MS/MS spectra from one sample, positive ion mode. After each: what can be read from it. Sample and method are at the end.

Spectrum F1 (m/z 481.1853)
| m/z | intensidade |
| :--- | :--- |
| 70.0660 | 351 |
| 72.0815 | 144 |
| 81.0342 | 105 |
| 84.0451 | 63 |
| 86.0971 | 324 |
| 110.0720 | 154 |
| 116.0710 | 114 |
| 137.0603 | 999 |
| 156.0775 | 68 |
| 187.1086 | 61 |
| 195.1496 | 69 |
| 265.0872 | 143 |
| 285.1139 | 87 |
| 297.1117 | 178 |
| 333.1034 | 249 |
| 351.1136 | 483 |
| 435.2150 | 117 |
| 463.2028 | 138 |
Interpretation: By mass alone: 156.0775 C6H10N3O2+, 116.0710 C5H10NO2+, 110.0720 C5H8N3+, 86.0971 C5H12N+, 84.0451 C4H6NO+, 81.0342 C5H5O+, 72.0815 C4H10N+, 70.0660 C4H8N+. Often a marker: 110.0720 (histidine immonium), 86.0971 (leucine or isoleucine immonium), 70.0660 (proline immonium); isomers are possible. No confident formula. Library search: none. Elutes at 8.7 min.

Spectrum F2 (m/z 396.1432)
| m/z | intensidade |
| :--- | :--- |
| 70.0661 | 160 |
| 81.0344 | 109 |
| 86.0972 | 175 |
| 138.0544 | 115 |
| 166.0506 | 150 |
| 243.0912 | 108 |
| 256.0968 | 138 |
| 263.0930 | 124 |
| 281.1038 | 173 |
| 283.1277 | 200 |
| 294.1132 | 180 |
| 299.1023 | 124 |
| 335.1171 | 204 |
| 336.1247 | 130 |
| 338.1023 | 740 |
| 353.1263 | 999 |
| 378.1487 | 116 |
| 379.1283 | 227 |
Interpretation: Mass differences fit C2H4O2 to 336.1247. By mass alone: 86.0972 C5H12N+, 81.0344 C5H5O+, 70.0661 C4H8N+. Often a marker: 86.0972 (leucine or isoleucine immonium), 70.0661 (proline immonium); isomers are possible. No confident formula. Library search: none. Elutes at 8.7 min.

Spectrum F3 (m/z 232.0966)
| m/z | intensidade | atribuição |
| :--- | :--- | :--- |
| 72.0815 | 73 |  |
| 81.0343 | 86 | C5H5O+ |
| 86.0974 | 137 |  |
| 88.0762 | 103 |  |
| 105.0702 | 72 | C8H9+ |
| 125.0242 | 135 | C6H5O3+ |
| 135.0446 | 172 | C8H7O2+ loss of C5H7NO |
| 158.0604 | 73 | C10H8NO+ loss of C3H6O2 |
| 158.1179 | 123 |  |
| 186.0922 | 879 | C12H12NO+ loss of CH2O2 |
| 204.0663 | 113 | C11H10NO3+ loss of C2H4 |
| 204.1023 | 212 | C12H14NO2+ loss of CO |
| 209.0397 | 850 |  |
| 214.0522 | 100 |  |
| 214.0864 | 539 | C13H12NO2+ loss of H2O |
| 214.1079 | 290 |  |
| 214.1440 | 128 |  |
| 232.0969 | 999 | precursor |
Interpretation: Tentative composition C13H14NO3+. Elutes at 8.7 min.

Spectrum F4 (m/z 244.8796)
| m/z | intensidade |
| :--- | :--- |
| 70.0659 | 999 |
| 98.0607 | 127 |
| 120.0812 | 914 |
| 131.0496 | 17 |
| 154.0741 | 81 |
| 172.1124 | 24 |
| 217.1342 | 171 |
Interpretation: No confident formula. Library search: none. Elutes at 8.7 min.

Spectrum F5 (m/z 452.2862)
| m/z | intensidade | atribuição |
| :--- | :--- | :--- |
| 70.0660 | 878 | C4H8N+ |
| 72.0817 | 337 | C4H10N+ |
| 81.0343 | 127 | C5H5O+ |
| 86.0972 | 999 | C5H12N+ |
| 115.0873 | 898 | C5H11N2O+ |
| 116.0714 | 150 | C5H10NO2+ |
| 120.0815 | 252 | C8H10N+ |
| 137.0601 | 145 | C8H9O2+ |
| 146.0817 | 144 | C6H12NO3+ |
| 166.0872 | 142 | C9H12NO2+ |
| 178.0872 | 163 | C10H12NO2+ |
| 259.1295 | 180 | C11H19N2O5+ |
| 278.1190 | 156 |  |
| 294.1152 | 128 |  |
| 305.1110 | 210 |  |
| 323.1189 | 677 |  |
| 325.1311 | 191 |  |
| 434.1734 | 168 |  |
Interpretation: Tentative composition C22H38N5O5+. Elutes at 8.8 min.

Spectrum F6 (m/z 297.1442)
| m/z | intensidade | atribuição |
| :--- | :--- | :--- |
| 81.0343 | 195 | C5H5O+ |
| 86.0975 | 49 | C5H12N+ |
| 147.0921 | 100 | C9H11N2+ |
| 159.0923 | 221 | C10H11N2+ |
| 165.1030 | 129 | C9H13N2O+ |
| 177.1029 | 546 | C10H13N2O+ |
| 195.1133 | 111 | C10H15N2O2+ |
| 197.0795 | 51 |  |
| 233.0611 | 74 |  |
| 237.0921 | 258 |  |
| 237.1240 | 213 | C12H17N2O3+ loss of C2H4O2 |
| 247.0763 | 59 |  |
| 250.0632 | 59 |  |
| 251.1109 | 83 |  |
| 265.0866 | 999 |  |
| 266.0901 | 83 |  |
| 280.1183 | 56 | C14H18NO5+ loss of NH3 |
| 282.0900 | 82 |  |
Interpretation: C14H21N2O5+; most likely C14H20N2O5 as [M+H]+. No structure assigned. A better scan would help confirm this. Elutes at 8.8 min.

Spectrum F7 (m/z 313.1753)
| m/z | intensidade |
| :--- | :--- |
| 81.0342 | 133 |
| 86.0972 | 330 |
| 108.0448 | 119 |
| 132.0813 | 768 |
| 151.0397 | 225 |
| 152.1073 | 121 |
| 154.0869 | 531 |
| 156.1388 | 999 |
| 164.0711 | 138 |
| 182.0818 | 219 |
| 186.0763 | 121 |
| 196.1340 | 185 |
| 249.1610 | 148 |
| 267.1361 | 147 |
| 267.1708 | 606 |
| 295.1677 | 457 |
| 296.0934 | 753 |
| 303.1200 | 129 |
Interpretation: Mass differences fit CH2O2 to 267.1708, CH2O2 + H2O to 249.1610. By mass alone: 156.1388 C9H18NO+, 154.0869 C8H12NO2+, 132.0813 C9H10N+, 108.0448 C6H6NO+, 86.0972 C5H12N+, 81.0342 C5H5O+. Often a marker: 86.0972 (leucine or isoleucine immonium); isomers are possible. No confident formula. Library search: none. Elutes at 8.8 min.

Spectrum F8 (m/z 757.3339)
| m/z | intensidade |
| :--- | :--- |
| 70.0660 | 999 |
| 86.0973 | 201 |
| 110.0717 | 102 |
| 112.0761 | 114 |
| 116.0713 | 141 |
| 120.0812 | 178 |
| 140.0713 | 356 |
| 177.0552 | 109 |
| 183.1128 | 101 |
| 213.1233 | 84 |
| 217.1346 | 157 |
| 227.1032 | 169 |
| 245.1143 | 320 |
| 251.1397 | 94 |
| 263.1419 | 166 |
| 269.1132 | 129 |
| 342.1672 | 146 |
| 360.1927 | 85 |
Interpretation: By mass alone: 140.0713 C7H10NO2+, 120.0812 C8H10N+, 116.0713 C5H10NO2+, 112.0761 C6H10NO+, 110.0717 C5H8N3+, 86.0973 C5H12N+, 70.0660 C4H8N+. Often a marker: 120.0812 (phenylalanine immonium), 86.0973 (leucine or isoleucine immonium), 70.0660 (proline immonium); isomers are possible. No confident formula. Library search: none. Elutes at 8.8 min.

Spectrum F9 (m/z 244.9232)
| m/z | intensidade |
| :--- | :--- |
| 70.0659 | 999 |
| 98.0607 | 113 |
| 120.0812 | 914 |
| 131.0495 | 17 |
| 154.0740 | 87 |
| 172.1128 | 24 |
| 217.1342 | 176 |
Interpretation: No confident formula. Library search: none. Elutes at 8.8 min.

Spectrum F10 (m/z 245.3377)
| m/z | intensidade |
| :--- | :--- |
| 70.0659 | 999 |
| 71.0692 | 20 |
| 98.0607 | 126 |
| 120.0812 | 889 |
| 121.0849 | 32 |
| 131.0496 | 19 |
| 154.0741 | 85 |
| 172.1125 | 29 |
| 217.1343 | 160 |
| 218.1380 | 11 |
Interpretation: No confident formula. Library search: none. Elutes at 8.8 min.

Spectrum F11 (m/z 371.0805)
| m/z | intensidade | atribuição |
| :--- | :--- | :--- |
| 70.0662 | 123 | C4H8N+ |
| 72.0813 | 82 |  |
| 81.0340 | 66 | C5H5O+ |
| 86.0973 | 176 |  |
| 110.0602 | 87 | C6H8NO+ |
| 177.0230 | 999 | C9H6ClN2+ |
| 195.0333 | 237 | C9H8ClN2O+ |
| 197.0390 | 77 |  |
| 205.0180 | 213 | C10H6ClN2O+ |
| 212.1289 | 224 |  |
| 223.0286 | 839 | C10H8ClN2O2+ |
| 241.0387 | 278 | C10H10ClN2O3+ |
| 302.0905 | 176 |  |
| 307.0645 | 75 | C18H12ClN2O+ loss of CH2O2 + H2O |
| 335.0590 | 60 | C19H12ClN2O2+ loss of 2 H2O |
| 343.1876 | 149 |  |
| 353.0688 | 109 |  |
| 353.1573 | 78 |  |
Interpretation: Tentative composition C19H16ClN2O4+. Elutes at 8.8 min.

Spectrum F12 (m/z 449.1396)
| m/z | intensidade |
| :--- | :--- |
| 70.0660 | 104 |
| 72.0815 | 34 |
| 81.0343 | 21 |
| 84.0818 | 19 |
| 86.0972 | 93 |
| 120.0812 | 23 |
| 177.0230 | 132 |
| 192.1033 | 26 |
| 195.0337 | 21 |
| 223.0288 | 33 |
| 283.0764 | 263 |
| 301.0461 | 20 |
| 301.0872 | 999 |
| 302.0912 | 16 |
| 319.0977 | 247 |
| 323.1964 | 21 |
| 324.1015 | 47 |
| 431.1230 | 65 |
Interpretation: By mass alone: 86.0972 C5H12N+, 70.0660 C4H8N+. No confident formula. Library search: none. Elutes at 8.8 min.

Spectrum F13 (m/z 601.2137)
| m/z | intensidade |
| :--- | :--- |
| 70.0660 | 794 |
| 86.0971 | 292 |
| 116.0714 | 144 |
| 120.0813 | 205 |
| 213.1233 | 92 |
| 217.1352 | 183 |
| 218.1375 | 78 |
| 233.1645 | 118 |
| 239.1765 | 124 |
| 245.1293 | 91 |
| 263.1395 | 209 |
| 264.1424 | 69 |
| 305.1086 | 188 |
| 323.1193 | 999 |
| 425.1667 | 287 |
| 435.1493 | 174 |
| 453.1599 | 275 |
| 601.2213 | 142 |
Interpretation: By mass alone: 120.0813 C8H10N+, 116.0714 C5H10NO2+, 86.0971 C5H12N+, 70.0660 C4H8N+. Often a marker: 120.0813 (phenylalanine immonium), 86.0971 (leucine or isoleucine immonium), 70.0660 (proline immonium); isomers are possible. No confident formula. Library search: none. Elutes at 8.8 min.

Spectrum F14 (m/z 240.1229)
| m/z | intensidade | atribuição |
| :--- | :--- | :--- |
| 60.0290 | 13 |  |
| 69.0705 | 11 | C5H9+ |
| 81.0342 | 11 | C5H5O+ |
| 84.0453 | 16 | C4H6NO+ |
| 86.0969 | 20 | C5H12N+ |
| 126.0556 | 113 | C6H8NO2+ |
| 137.0964 | 17 | C9H13O+ |
| 138.0349 | 35 |  |
| 140.0348 | 18 | C6H6NO3+ |
| 152.0710 | 17 | C8H10NO2+ loss of C4H8O2 |
| 176.0715 | 17 | C10H10NO2+ loss of C2H8O2 |
| 177.0230 | 141 |  |
| 194.0817 | 13 | C10H12NO3+ loss of C2H6O |
| 194.1182 | 117 | C11H16NO2+ loss of CH2O2 |
| 195.0336 | 36 |  |
| 222.0754 | 15 |  |
| 222.1131 | 31 | C12H16NO3+ loss of H2O |
| 240.1238 | 999 | precursor |
Interpretation: Tentative composition C12H18NO4+. Elutes at 8.8 min.

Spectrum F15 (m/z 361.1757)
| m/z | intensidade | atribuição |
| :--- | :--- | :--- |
| 70.0660 | 184 | C4H8N+ |
| 72.0815 | 38 | C4H10N+ |
| 86.0973 | 39 | C5H12N+ |
| 112.0764 | 72 | C6H10NO+ |
| 120.0814 | 40 | C8H10N+ |
| 140.0705 | 45 | C7H10NO2+ |
| 147.0920 | 63 | C9H11N2+ |
| 186.0932 | 39 |  |
| 216.1028 | 62 | C13H14NO2+ |
| 252.1602 | 60 | C14H22NO3+ |
| 263.1397 | 54 | C14H19N2O3+ loss of C5H6O2 |
| 264.1433 | 117 |  |
| 286.1443 | 40 | C17H20NO3+ loss of C2H5NO2 |
| 290.1271 | 41 | C15H18N2O4+• |
| 333.1031 | 117 |  |
| 343.1296 | 37 |  |
| 351.1139 | 162 |  |
| 361.1778 | 999 | precursor |
Interpretation: Tentative composition C19H25N2O5+. A better scan would help confirm this. Elutes at 8.8 min.
Ranked candidates for C19H21NO5 [M+NH4]+: 0.23 Osemozotan, c1ccc2c(c1)OCC(CNCCCOc1ccc3c(c1)OCO3)O2 | 0.77 none of these

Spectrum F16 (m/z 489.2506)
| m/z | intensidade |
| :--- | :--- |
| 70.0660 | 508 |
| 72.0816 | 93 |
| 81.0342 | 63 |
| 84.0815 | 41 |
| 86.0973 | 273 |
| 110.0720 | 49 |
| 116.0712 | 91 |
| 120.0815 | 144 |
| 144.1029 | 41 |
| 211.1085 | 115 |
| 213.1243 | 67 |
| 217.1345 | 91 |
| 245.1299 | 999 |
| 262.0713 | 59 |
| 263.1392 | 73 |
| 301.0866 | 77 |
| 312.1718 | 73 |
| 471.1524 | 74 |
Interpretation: The ion at 245.1299 would be the monomer if this is a proton-bound dimer. By mass alone: 120.0815 C8H10N+, 116.0712 C5H10NO2+, 86.0973 C5H12N+, 81.0342 C5H5O+, 72.0816 C4H10N+, 70.0660 C4H8N+. Often a marker: 86.0973 (leucine or isoleucine immonium), 70.0660 (proline immonium); isomers are possible. No confident formula. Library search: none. Elutes at 8.8 min.

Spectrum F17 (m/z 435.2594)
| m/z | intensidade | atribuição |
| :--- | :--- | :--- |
| 70.0660 | 223 | C4H8N+ |
| 72.0817 | 94 | C4H10N+ |
| 86.0972 | 999 | C5H12N+ |
| 116.0709 | 45 | C5H10NO2+ |
| 120.0812 | 46 | C8H10N+ |
| 128.0709 | 53 | C6H10NO2+ |
| 130.0865 | 71 | C6H12NO2+ |
| 143.1183 | 67 | C7H15N2O+ |
| 144.1025 | 129 | C7H14NO2+ |
| 157.0973 | 59 | C7H13N2O2+ |
| 166.0869 | 57 | C9H12NO2+ |
| 171.1133 | 52 | C8H15N2O2+ |
| 178.0876 | 61 | C10H12NO2+ |
| 229.1552 | 51 | C11H21N2O3+ |
| 243.1700 | 37 |  |
| 263.1391 | 50 |  |
| 264.1426 | 70 |  |
| 417.1456 | 72 |  |
Interpretation: Tentative composition C22H35N4O5+. Another ion of the same compound would help confirm this. Elutes at 8.8 min.

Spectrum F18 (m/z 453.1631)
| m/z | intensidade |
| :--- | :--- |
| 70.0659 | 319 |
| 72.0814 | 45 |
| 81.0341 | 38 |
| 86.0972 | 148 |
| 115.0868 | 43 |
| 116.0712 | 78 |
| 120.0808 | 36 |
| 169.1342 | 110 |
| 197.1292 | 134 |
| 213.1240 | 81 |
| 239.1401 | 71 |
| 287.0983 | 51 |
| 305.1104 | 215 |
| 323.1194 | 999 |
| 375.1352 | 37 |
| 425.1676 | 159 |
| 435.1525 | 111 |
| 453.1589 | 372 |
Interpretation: By mass alone: 169.1342 C9H17N2O+, 116.0712 C5H10NO2+, 86.0972 C5H12N+, 70.0659 C4H8N+. Often a marker: 70.0659 (proline immonium); isomers are possible. No confident formula. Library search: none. Elutes at 8.8 min.

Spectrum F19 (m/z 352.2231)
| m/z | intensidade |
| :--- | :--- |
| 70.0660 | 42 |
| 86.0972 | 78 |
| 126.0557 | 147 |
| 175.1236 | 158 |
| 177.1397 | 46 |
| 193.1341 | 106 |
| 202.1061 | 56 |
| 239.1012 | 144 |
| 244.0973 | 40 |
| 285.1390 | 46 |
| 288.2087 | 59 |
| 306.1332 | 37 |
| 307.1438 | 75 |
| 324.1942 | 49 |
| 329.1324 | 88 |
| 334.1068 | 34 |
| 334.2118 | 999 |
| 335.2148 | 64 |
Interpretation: C18H30N3O4+; most likely C18H29N3O4 as [M+H]+. No structure assigned. Elutes at 8.8 min.

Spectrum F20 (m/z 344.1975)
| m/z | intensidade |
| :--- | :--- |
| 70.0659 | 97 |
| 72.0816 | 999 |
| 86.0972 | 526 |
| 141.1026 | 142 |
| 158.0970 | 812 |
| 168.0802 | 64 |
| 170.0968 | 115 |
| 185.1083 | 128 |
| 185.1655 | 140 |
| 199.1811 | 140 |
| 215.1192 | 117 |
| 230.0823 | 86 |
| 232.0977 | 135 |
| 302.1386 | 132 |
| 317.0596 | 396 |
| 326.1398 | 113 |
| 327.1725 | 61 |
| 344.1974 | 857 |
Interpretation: Tentative formulas, best first: C19H26N3O3+, score 0.64. If right, neutral C19H25N3O3, [M+H]+. If C19H26N3O3+: fragment formulas: 327.1725 C19H23N2O3+, 232.0977 C13H14NO3+, 230.0823 C13H12NO3+, 215.1192 C13H15N2O+, 185.1655 C10H21N2O+, 185.1083 C12H13N2+, 170.0968 C12H12N+, 158.0970 C11H12N+, 141.1026 C7H13N2O+, 86.0972 C5H12N+, 72.0816 C4H10N+, 70.0659 C4H8N+. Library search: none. Elutes at 8.8 min.

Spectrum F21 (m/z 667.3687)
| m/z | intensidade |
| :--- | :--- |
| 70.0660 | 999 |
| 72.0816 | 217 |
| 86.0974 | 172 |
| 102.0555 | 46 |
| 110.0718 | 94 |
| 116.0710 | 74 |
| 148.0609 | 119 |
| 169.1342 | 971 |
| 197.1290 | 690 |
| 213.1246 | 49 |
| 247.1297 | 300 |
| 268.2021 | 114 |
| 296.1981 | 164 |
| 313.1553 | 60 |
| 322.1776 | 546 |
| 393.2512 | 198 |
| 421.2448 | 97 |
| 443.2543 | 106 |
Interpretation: By mass alone: 169.1342 C9H17N2O+, 116.0710 C5H10NO2+, 110.0718 C5H8N3+, 86.0974 C5H12N+, 72.0816 C4H10N+, 70.0660 C4H8N+. Often a marker: 86.0974 (leucine or isoleucine immonium), 70.0660 (proline immonium); isomers are possible. No confident formula. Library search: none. Elutes at 8.8 min.

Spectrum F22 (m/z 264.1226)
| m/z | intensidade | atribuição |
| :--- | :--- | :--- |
| 70.0660 | 803 | C4H8N+ |
| 71.0693 | 202 |  |
| 72.0817 | 199 | C4H10N+ |
| 120.0815 | 237 | C8H10N+ |
| 136.0763 | 223 | C8H10NO+ |
| 147.0445 | 193 | C9H7O2+ |
| 164.0709 | 224 | C9H10NO2+ |
| 177.0229 | 271 |  |
| 179.0706 | 198 | C10H11O3+ loss of C4H7NO |
| 197.0395 | 463 |  |
| 204.0660 | 525 | C11H10NO3+ loss of C3H8O |
| 205.0501 | 266 | C11H9O4+ loss of C3H9N |
| 218.0829 | 241 | C12H12NO3+ loss of C2H6O |
| 218.1183 | 222 | C13H16NO2+ loss of CH2O2 |
| 219.0655 | 373 | C12H11O4+ loss of C2H7N |
| 245.1293 | 251 |  |
| 246.1129 | 298 | C14H16NO3+ loss of H2O |
| 264.1242 | 999 | precursor |
Interpretation: C14H18NO4+; most likely C14H17NO4 as [M+H]+. No structure assigned. Elutes at 8.8 min.

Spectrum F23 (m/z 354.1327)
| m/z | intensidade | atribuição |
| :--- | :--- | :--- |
| 70.0660 | 194 | C4H8N+ |
| 84.0452 | 108 | C4H6NO+ |
| 86.0972 | 999 | C5H12N+ |
| 126.0556 | 128 | C6H8NO2+ |
| 137.0604 | 75 | C8H9O2+ |
| 144.1025 | 151 |  |
| 183.1499 | 59 |  |
| 195.0770 | 83 |  |
| 197.1286 | 86 |  |
| 206.0461 | 56 | C10H8NO4+ |
| 213.0880 | 82 |  |
| 241.0831 | 65 |  |
| 257.1866 | 129 |  |
| 308.1519 | 81 |  |
| 313.1046 | 302 |  |
| 331.1143 | 76 |  |
| 336.1243 | 90 | C20H18NO4+ loss of H2O |
| 354.1346 | 330 | precursor |
Interpretation: Tentative composition C20H20NO5+. A better scan would help confirm this. Elutes at 8.8 min.

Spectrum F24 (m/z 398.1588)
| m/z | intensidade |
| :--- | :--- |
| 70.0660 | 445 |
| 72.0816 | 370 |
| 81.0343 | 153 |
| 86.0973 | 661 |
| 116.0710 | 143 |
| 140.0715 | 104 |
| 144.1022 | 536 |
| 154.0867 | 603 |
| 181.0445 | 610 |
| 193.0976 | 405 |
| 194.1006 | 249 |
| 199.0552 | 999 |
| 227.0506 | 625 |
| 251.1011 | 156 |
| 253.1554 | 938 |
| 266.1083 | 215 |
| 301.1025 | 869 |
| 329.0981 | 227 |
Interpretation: By mass alone: 154.0867 C8H12NO2+, 140.0715 C7H10NO2+, 116.0710 C5H10NO2+, 86.0973 C5H12N+, 81.0343 C5H5O+, 72.0816 C4H10N+, 70.0660 C4H8N+. Often a marker: 86.0973 (leucine or isoleucine immonium), 70.0660 (proline immonium); isomers are possible. No confident formula. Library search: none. Elutes at 8.8 min.

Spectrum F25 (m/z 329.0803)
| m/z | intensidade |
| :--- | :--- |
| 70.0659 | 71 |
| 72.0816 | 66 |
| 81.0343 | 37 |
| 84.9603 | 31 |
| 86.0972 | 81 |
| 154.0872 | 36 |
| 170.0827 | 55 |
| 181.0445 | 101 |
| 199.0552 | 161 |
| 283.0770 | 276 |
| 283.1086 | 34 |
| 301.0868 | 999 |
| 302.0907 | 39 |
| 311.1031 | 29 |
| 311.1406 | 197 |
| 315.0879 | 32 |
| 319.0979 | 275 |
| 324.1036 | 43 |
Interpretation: Mass differences fit CO to 301.0868, CH2O2 to 283.0770. Tentative formulas, best first: C13H17N2O6S+, score 0.66. If right, neutral C13H16N2O6S, [M+H]+. If C13H17N2O6S+: assigned ions: 301.0868 C12H17N2O5S+, 283.0770 C12H15N2O4S+, 199.0552 C8H11N2O2S+, 181.0445 C8H9N2OS+, 170.0827 C8H12NO3+, 86.0972 C5H12N+, 72.0816 C4H10N+, 70.0659 C4H8N+. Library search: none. Elutes at 8.8 min.

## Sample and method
Source given for the study: cereal vinegar sediment (food)
Instrument: Q Exactive HF-X
Preparation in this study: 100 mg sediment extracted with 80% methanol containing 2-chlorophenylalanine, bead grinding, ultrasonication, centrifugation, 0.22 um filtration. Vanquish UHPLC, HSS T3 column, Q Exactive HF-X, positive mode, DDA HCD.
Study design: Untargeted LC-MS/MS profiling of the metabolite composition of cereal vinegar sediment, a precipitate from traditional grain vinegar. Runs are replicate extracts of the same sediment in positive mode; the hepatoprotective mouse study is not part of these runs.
Extract: 80% methanol
Material: cereal vinegar sediment
Method: positive mode, HSS T3, Q Exactive HF-X
Project: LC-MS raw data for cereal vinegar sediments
